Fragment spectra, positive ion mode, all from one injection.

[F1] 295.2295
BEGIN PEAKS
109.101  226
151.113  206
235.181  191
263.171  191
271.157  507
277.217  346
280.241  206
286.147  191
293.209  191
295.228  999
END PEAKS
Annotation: Ion formula C18H31O3+; adduct and structure open. A better scan would help confirm this. Much of the strong signal is not assigned to this ion. Eluted at 4.9 min.

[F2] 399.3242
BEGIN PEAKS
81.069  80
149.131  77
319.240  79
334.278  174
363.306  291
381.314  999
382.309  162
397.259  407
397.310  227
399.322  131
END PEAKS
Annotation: Ion formula C27H43O2+; adduct and structure open. A better scan would help confirm this. Eluted at 5.1 min.

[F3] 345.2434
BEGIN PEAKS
149.131  124
159.119  117 [C12H15+]
161.136  108
177.126  127
253.194  210
254.202  159
327.235  999 [C22H31O2+ (H2O lost)]
328.224  151
343.255  142
345.246  218 [precursor]
END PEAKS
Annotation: Ion C22H33O3+, likely [M+H]+ of C22H32O3; structure open. Confidence 0.82. Eluted at 5.0 min.
Possible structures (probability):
Medrysone, CC(=O)C1CCC2C3CC(C)C4=CC(=O)CCC4(C)C3C(O)CC12C as [M+H]+, p=15%
CC1(C)CC2C(=CC1=O)CCC1C2CCC2(C)C(C(=O)CO)CCC12 as [M+H]+, p=6%
CC12CCC(O)CC1=CCC1C2CCC2(C)C1CCC2(O)CCC(=O)O as [M+H-H2O]+, p=4%
other, p=75%

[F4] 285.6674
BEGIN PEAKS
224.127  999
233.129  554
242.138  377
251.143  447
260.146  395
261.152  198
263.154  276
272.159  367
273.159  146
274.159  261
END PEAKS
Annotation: No confident match or formula. Eluted at 5.0 min.

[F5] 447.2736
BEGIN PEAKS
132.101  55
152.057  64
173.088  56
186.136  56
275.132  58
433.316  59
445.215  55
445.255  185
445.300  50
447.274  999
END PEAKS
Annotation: Ion formula C24H40NaO6+; adduct and structure open. This ion alone may not settle the call. Eluted at 5.0 min.

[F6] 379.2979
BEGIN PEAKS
147.082  65 [C10H11O+]
151.077  63 [C9H11O2+]
175.077  68 [C11H11O2+]
203.108  61 [C13H15O2+]
245.193  76 [C17H25O+]
273.188  137
344.262  238 [C22H34NO2+ (H2O + NH3 lost)]
361.287  604 [C22H37N2O2+ (H2O lost)]
362.289  147
379.297  999 [precursor]
END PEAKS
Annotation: Ion C22H39N2O3+, likely [M+H]+ of C22H38N2O3; structure open. Confidence 0.79. Eluted at 5.1 min.

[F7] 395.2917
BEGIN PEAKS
88.077  25 [C4H10NO+]
129.069  28
245.194  39
273.186  39
330.242  41 [C21H32NO2+ (CH7NO2 lost)]
359.267  106
360.268  48
377.281  451 [C22H37N2O3+ (H2O lost)]
378.284  61
395.293  999 [precursor]
END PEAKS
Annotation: Best ion formula, uncertain: C22H39N2O4+. A better scan would help confirm this. Confidence 0.86. Eluted at 5.0 min.

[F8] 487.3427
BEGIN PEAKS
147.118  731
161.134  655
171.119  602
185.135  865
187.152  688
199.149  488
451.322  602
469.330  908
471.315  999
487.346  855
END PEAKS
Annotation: Ion formula C30H47O5+; adduct and structure open. Eluted at 5.0 min.

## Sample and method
Source: Mus musculus
Acquired on: maXis
Material: feces
Time: 11 months
Strain: C57Bl/6
Method: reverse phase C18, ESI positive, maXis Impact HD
Treatment: normal chow diet
Extract: ethanol-water (9:1)
Health: NASH, adenomas, CD8KO
Antibiotics: none
Genotype: Cd8a knockout
Data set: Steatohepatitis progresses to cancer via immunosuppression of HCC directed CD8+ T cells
